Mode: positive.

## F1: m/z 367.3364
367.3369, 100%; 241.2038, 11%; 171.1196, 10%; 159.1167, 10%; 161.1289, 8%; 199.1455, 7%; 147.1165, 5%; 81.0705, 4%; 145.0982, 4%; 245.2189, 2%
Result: Fragment formulas: 159.1167 C12H15+, 147.1165 C11H15+. Best ion formula, uncertain: C27H43+. Retention time: 632 s.

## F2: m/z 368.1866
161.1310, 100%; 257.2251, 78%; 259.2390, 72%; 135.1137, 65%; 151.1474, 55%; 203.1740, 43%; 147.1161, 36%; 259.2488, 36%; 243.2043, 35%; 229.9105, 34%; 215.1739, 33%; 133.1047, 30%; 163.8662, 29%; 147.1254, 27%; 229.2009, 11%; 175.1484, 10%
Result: Best ion formula, uncertain: C22H26NO4+. A better scan would help confirm this. Much of the strong signal is not assigned to this ion. Retention time: 652 s.

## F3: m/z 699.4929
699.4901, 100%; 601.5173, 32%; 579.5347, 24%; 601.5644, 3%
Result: Precursor loses H3PO4 to 601.5173. Main product ions: 601.5173 C37H70NaO4+, 579.5347 C35H72NaO4+. Likely formula C37H73O8P ([M+Na]+, ion C37H73NaO8P+). Likely class: Glycerophospholipids. Retention time: 664 s.

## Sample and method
Study organism: Homo sapiens/Rattus norvegicus
Method: QTOF positive mode
Project: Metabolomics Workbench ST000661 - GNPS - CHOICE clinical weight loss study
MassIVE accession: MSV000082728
